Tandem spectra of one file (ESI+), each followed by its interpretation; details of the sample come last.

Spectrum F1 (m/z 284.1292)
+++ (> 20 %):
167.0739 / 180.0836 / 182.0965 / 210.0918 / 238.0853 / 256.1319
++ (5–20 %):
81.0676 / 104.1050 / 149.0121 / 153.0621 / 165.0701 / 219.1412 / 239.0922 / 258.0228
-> C17H18NO3+; most likely C17H17NO3 as [M+H]+. No structure assigned. Confidence 0.79. RT = 358 s.
Assigned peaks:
165.0701: C13H9+ (C4H9NO3 lost)
167.0739: C12H9N+•
182.0965: C13H12N+ (C4H6O3 lost)
210.0918: C14H12NO+ (C3H6O2 lost)

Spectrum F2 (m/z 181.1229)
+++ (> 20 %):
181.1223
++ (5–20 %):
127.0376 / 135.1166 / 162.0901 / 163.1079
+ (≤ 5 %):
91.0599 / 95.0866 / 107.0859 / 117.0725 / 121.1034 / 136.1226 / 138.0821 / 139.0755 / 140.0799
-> Composition C11H17O2+; not identified further. RT = 346 s

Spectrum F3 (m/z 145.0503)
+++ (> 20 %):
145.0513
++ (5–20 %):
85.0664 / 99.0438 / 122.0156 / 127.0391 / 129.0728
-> Composition C6H9O4+; not identified further. RT = 359 s

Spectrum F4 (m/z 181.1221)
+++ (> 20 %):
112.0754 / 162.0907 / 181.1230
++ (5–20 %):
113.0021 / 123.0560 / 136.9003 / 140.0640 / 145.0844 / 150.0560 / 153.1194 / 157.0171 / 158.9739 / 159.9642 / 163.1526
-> Composition C11H17O2+; not identified further. This scan alone may not settle the call. RT = 350 s

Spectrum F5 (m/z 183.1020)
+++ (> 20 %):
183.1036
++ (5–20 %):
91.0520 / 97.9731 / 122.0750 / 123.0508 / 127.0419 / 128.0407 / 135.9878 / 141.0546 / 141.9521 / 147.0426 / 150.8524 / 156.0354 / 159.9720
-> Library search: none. No formula scored well. Losses from the precursor: C3H6 to 141.0546. RT = 342 s

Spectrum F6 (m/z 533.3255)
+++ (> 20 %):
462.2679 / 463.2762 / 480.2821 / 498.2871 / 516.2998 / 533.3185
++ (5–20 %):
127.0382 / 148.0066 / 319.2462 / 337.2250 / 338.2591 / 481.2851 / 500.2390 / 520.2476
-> Tentatively Taurocholic acid, CC(CCC(=O)NCCS(=O)(=O)O)C1CCC2C3C(O)CC4CC(O)CCC4(C)C3CC(O)C12C or a related isomer (C26H45NO7S, [M+NH4]+). Confidence 0.62. RT = 340 s.
Assigned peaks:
148.0066: C4H6NO3S+
319.2462: C21H35S+
337.2250: C19H31NO4+•
338.2591: C19H34N2O3+•
462.2679: C26H40NO4S+ (H9NO3 lost)
481.2851: C26H43NO5S+•
498.2871: C26H44NO6S+ (H2O + NH3 lost)
516.2998: C26H46NO7S+ (NH3 lost)

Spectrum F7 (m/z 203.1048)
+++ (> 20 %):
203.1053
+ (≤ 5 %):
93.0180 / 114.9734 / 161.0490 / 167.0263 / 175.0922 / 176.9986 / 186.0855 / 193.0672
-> Composition C11H16NaO2+; not identified further. Another ion of the same compound would help confirm this. RT = 347 s

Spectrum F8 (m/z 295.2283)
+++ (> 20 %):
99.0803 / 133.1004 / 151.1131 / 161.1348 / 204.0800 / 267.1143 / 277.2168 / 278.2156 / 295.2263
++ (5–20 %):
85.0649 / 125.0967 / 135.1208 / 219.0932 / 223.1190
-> Ion formula probably C18H31O3+. Some main peaks are unassigned, so the spectrum may be mixed. RT = 354 s

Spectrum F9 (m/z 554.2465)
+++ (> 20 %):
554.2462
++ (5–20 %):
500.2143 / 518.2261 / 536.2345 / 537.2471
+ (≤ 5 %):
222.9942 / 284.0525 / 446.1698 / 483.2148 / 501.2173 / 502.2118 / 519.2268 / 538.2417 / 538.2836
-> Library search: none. No formula scored well. Losses from the precursor: H2O to 536.2345, 2 H2O to 518.2261, 3 H2O to 500.2143. RT = 336 s

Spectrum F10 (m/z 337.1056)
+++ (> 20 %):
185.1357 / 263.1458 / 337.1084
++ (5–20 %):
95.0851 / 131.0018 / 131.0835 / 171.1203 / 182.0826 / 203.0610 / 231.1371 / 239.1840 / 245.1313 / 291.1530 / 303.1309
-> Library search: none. No formula scored well. Small ions: 95.0851 C7H11+. RT = 366 s

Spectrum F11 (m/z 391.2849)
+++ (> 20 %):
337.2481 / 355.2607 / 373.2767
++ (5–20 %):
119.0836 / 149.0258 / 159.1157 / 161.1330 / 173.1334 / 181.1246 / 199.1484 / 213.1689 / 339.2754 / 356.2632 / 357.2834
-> Composition C24H39O4+; not identified further. RT = 365 s

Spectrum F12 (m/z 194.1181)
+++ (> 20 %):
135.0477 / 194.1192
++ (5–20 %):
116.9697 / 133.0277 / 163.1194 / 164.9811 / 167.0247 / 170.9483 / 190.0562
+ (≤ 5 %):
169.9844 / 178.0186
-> Ion formula probably C11H16NO2+. RT = 350 s

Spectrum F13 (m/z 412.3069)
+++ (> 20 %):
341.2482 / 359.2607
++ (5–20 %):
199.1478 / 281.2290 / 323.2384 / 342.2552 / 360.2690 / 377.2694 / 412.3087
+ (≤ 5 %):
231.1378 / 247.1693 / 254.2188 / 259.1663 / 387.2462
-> Likely Norcholic acid, CC(CC(=O)O)C1CCC2C3C(O)CC4CC(O)CCC4(C)C3CC(O)C12C or a close isomer (C23H38O5, [M+NH4]+). Class: Steroids and steroid derivatives. Confidence 0.85. RT = 367 s.
Candidates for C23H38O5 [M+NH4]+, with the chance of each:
Norcholic acid, CC(CC(=O)O)C1CCC2C3C(O)CC4CC(O)CCC4(C)C3CC(O)C12C: 29%
CC(CCC(=O)O)C1CCC2C1C(O)CC1C2C(O)CC2CC(O)CCC21C: 6%
Noravicholic acid, CC(CC(=O)O)C1C(O)CC2C3C(O)CC4CC(O)CCC4(C)C3CCC21C: 5%
other: 60%
Assigned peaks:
199.1478: C15H19+
323.2384: C23H31O+ (H11NO4 lost)
341.2482: C23H33O2+ (H9NO3 lost)
342.2552: C23H34O2+•
359.2607: C23H35O3+ (2 H2O + NH3 lost)
377.2694: C23H37O4+ (H2O + NH3 lost)
412.3087: precursor

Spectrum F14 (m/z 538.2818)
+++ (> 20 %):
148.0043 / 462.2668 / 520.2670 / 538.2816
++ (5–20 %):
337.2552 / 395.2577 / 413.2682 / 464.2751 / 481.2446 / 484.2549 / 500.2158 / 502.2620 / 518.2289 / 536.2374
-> Tentatively Taurocholic acid, CC(CCC(=O)NCCS(=O)(=O)O)C1CCC2C3C(O)CC4CC(O)CCC4(C)C3CC(O)C12C or a related isomer (C26H45NO7S, [M+Na]+). RT = 338 s

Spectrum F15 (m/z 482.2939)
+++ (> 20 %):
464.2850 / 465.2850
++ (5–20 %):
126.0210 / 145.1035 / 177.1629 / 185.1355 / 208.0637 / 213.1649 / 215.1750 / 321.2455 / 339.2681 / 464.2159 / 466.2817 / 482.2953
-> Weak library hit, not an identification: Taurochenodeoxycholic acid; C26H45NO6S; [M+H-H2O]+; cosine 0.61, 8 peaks. No formula scored well. Losses from the precursor: H2O to 464.2850. RT = 349 s

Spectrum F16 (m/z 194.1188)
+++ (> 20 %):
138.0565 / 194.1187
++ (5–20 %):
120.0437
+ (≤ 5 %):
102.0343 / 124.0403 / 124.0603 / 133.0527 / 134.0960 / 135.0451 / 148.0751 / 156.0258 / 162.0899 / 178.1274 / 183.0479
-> C11H16NO2+; most likely C11H15NO2 as [M+H]+. No structure assigned. RT = 359 s

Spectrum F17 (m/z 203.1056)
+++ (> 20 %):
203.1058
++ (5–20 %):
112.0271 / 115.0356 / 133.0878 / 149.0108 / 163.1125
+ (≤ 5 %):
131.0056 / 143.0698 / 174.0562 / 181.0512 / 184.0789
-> Composition C11H16NaO2+; not identified further. Another ion of the same compound would help confirm this. RT = 346 s

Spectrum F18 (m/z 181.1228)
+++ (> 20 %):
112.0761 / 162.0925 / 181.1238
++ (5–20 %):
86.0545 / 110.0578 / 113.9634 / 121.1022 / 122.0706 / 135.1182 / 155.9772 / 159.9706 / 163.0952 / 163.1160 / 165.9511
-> C11H17O2+; most likely C11H16O2 as [M+H]+. No structure assigned. RT = 352 s

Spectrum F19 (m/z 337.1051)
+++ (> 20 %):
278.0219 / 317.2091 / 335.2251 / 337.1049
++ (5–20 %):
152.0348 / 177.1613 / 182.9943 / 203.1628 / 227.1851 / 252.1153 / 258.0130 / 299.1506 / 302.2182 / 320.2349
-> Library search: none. No formula scored well. RT = 379 s

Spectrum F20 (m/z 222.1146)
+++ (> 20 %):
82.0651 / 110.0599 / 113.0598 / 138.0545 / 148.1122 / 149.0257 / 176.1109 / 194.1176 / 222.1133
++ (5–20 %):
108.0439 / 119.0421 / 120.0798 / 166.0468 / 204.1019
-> C12H16NO3+; most likely C12H15NO3 as [M+H]+. No structure assigned. Confidence 0.71. RT = 354 s.
Candidates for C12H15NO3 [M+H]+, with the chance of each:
CCC(C)C1C(=O)OCc2ccc(C=O)n21: 28%
CC(C)CC1C(=O)OCc2ccc(C=O)n21: 15%
other: 57%
Assigned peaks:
82.0651: C5H8N+ (C7H8O3 lost)
108.0439: C6H6NO+ (C6H10O2 lost)
110.0599: C6H8NO+ (C6H8O2 lost)
113.0598: C6H9O2+ (C6H7NO lost)
138.0545: C7H8NO2+ (C5H8O lost)
148.1122: C10H14N+ (C2H2O3 lost)
194.1176: C11H16NO2+ (CO lost)
204.1019: C12H14NO2+ (H2O lost)
222.1133: precursor

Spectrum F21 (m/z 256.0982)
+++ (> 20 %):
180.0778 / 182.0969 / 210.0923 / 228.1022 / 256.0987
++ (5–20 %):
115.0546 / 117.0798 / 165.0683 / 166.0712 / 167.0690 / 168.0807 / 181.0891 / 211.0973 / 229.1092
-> C15H14NO3+; most likely C15H13NO3 as [M+H]+. No structure assigned. Confidence 0.76. RT = 363 s.
Candidates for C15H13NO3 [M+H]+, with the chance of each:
O=Cc1ccc2n1C(Cc1ccccc1)C(=O)OC2: 16%
other: 84%
Assigned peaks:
115.0546: C9H7+ (C6H7NO3 lost)
168.0807: C12H10N+ (C3H4O3 lost)
182.0969: C13H12N+ (C2H2O3 lost)
210.0923: C14H12NO+ (CH2O2 lost)
228.1022: C14H14NO2+ (CO lost)
256.0987: precursor

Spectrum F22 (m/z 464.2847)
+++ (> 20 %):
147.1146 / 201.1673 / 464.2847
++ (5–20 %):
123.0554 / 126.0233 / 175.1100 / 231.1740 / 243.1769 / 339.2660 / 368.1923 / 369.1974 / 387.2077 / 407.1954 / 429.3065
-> Composition C26H42NO4S+; not identified further. This scan alone may not settle the call. RT = 370 s

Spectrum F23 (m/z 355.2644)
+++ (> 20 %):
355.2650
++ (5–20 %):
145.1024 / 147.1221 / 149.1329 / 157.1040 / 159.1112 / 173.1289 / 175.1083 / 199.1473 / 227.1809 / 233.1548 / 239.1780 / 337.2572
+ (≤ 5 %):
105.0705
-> Ion formula probably C24H35O2+. May be an in-source fragment. RT = 363 s

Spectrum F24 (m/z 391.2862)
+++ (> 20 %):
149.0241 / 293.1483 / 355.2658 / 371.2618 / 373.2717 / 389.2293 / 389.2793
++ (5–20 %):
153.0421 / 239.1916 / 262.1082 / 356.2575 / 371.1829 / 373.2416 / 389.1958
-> Composition C24H39O4+; not identified further. Some main peaks are unassigned, so the spectrum may be mixed. RT = 345 s

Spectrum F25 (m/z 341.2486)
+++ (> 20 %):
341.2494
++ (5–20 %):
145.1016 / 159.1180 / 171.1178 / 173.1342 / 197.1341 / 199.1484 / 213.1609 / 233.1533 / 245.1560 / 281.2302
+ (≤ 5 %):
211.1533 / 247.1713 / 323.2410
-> Composition C23H33O2+; not identified further. May be an in-source fragment. RT = 366 s

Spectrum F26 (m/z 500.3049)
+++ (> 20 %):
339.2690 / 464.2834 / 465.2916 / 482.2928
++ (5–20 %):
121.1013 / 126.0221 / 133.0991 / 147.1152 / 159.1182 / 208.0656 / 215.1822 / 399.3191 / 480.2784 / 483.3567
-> Tentatively Taurodeoxycholic acid, CC(CCC(=O)NCCS(=O)(=O)O)C1CCC2C3CCC4CC(O)CCC4(C)C3CC(O)C12C or a related isomer (C26H45NO6S, [M+H]+). Class: Steroids and steroid derivatives. Confidence 0.69. RT = 373 s.
Candidates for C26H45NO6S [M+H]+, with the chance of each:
Taurodeoxycholic acid, CC(CCC(=O)NCCS(=O)(=O)O)C1CCC2C3CCC4CC(O)CCC4(C)C3CC(O)C12C: 26%
Taurochenodeoxycholic acid, CC(CCC(=O)NCCS(=O)(=O)O)C1CCC2C3C(O)CC4CC(O)CCC4(C)C3CCC12C: 13%
CC(CCC(=O)NCCS(=O)(=O)O)C1CCC2C1C(C)CC1C2C(O)CC2CC(O)CCC21C: 6%
other: 55%
Assigned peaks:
121.1013: C9H13+
126.0221: C2H8NO3S+
215.1822: C13H27S+
339.2690: C24H35O+ (C2H11NO5S lost)
464.2834: C26H42NO4S+ (2 H2O lost)
465.2916: C26H43NO4S+•
482.2928: C26H44NO5S+ (H2O lost)

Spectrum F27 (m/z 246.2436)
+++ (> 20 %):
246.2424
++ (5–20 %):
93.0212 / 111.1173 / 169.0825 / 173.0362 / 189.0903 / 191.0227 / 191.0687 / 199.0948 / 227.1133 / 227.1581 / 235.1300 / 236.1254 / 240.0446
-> Ion formula probably C14H32NO2+. This scan alone may not settle the call. RT = 344 s

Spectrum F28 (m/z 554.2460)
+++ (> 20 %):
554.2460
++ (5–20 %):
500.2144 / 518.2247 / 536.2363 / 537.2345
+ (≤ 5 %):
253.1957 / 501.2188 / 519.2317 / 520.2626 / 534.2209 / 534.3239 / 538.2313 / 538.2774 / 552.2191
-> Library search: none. No formula scored well. Losses from the precursor: H2O to 536.2363, 2 H2O to 518.2247, 3 H2O to 500.2144. RT = 332 s

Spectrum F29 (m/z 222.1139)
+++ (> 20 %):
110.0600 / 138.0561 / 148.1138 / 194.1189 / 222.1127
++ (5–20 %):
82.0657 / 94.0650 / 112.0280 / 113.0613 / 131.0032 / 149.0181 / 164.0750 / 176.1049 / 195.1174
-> C12H16NO3+; most likely C12H15NO3 as [M+H]+. No structure assigned. This scan alone may not settle the call. Confidence 0.71. RT = 356 s.
Candidates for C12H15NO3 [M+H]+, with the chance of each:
CCC(C)C1C(=O)OCc2ccc(C=O)n21: 38%
CC(C)CC1C(=O)OCc2ccc(C=O)n21: 13%
other: 49%
Assigned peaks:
82.0657: C5H8N+ (C7H8O3 lost)
94.0650: C6H8N+ (C6H8O3 lost)
110.0600: C6H8NO+ (C6H8O2 lost)
138.0561: C7H8NO2+ (C5H8O lost)
194.1189: C11H16NO2+ (CO lost)
222.1127: precursor

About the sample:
Sample origin: Mus musculus
Instrument: maXis
This injection: treatment: poly I:C, no Streptococcus; material: liver
Dataset: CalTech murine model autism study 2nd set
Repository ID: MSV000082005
